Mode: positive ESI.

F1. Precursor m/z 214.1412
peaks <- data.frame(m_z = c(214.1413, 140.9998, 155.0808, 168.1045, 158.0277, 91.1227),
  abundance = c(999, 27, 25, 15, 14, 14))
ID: Ion formula C9H21NNaO3+; adduct and structure open. This ion alone may not settle the call. tR 1.0 min.

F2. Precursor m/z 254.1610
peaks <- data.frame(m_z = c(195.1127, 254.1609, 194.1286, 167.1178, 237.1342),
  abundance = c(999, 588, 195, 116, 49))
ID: [M+H]+ of C11H19N5O2; a weak lead is Verpacamide A, NC(N)=NCCCC1NC(=O)C2CCCN2C1=O or something close to it. Likely class: Carboxylic acids and derivatives. Confidence 0.60. tR 0.9 min.
Fragment ions: 254.1609: C11H20N5O2+ precursor; 237.1342: C11H17N4O2+ (NH3 lost); 195.1127: C10H15N2O2+ (CH5N3 lost); 194.1286: C10H16N3O+ (CH4N2O lost); 167.1178: C9H15N2O+ (C2H5N3O lost)
Possible structures for C11H19N5O2 [M+H]+ (probability): 0.60 Verpacamide A, NC(N)=NCCCC1NC(=O)C2CCCN2C1=O; 0.40 something else

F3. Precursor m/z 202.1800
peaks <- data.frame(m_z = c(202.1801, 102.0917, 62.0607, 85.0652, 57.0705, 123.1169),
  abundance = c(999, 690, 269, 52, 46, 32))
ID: [M+H]+ of C11H23NO2, probably 4-Hydroxy-1-(2-hydroxyethyl)-2,2,6,6-tetramethylpiperidine, CC1(C)CC(O)CC(C)(C)N1CCO. Likely class: Piperidines. Confidence 0.78. tR 1.0 min.
Fragment ions: 202.1801: C11H24NO2+ precursor; 123.1169: C9H15+ (C2H9NO2 lost); 102.0917: C5H12NO+; 85.0652: C5H9O+; 62.0607: C2H8NO+; 57.0705: C4H9+
Possible structures for C11H23NO2 [M+H]+ (probability): 0.78 4-Hydroxy-1-(2-hydroxyethyl)-2,2,6,6-tetramethylpiperidine, CC1(C)CC(O)CC(C)(C)N1CCO; 0.04 1-(2-hydroxyethyl)-2,2,5,6-tetramethylpiperidin-4-ol, CC1C(O)CC(C)(C)N(CCO)C1C; 0.04 1-(2-hydroxyethyl)-2,2,5,5-tetramethylpiperidin-4-ol, CC1(C)CN(CCO)C(C)(C)CC1O; 0.14 something else

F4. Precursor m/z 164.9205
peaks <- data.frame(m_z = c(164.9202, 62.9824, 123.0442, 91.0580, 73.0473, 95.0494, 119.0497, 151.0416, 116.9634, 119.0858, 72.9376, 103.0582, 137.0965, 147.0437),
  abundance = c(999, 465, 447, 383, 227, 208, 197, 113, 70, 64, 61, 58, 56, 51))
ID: Formula: undetermined. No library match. tR 1.0 min.

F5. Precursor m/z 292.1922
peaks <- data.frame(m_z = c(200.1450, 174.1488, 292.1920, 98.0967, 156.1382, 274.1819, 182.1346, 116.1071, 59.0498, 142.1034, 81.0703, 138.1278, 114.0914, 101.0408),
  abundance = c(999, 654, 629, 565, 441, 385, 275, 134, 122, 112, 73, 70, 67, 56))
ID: Best ion formula, uncertain: C17H26NO3+. Confidence 0.59. tR 1.0 min.
Fragment ions: 292.1920: C17H26NO3+ precursor; 174.1488: C9H20NO2+; 156.1382: C9H18NO+; 138.1278: C9H16N+; 116.1071: C6H14NO+; 114.0914: C6H12NO+; 98.0967: C6H12N+; 81.0703: C6H9+; 59.0498: C3H7O+

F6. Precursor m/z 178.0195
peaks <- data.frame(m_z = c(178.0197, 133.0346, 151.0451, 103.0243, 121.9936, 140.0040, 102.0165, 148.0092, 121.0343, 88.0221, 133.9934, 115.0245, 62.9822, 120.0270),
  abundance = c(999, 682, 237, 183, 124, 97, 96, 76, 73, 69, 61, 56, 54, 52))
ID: Reads as inorganic or metal-containing ion. A better scan would help confirm this. Confidence 0.78. tR 1.0 min.

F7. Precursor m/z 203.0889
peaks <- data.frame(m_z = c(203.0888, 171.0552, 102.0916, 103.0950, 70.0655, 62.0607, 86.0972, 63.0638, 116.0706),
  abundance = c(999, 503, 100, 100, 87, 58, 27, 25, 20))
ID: Small ions: 70.0655 C4H8N+. Formula: undetermined. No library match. tR 0.9 min.

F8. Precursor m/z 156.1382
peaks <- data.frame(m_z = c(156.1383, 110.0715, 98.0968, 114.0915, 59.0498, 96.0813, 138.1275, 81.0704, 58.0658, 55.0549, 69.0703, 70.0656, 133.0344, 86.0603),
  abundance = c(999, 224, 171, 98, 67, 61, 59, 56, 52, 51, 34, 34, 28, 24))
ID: Ion formula C9H18NO+; adduct and structure open. May be an in-source fragment. Confidence 0.99. tR 1.0 min.
Fragment ions: 156.1383: C9H18NO+ precursor; 138.1275: C9H16N+ (H2O lost); 114.0915: C6H12NO+ (C3H6 lost); 98.0968: C6H12N+ (C3H6O lost); 96.0813: C6H10N+ (C3H8O lost); 86.0603: C4H8NO+ (C5H10 lost); 81.0704: C6H9+ (C3H9NO lost); 70.0656: C4H8N+ (C5H10O lost); 69.0703: C5H9+ (C4H9NO lost); 59.0498: C3H7O+ (C6H11N lost); 58.0658: C3H8N+ (C6H10O lost); 55.0549: C4H7+

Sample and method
MS platform: Q Exactive HF
Preparation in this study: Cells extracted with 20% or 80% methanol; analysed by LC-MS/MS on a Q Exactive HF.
Sample metadata: medium: BG11; run type: medium control; extract: 20% methanol
Data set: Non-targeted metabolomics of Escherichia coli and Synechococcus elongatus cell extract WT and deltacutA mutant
Keywords: CutA, PII-like
MassIVE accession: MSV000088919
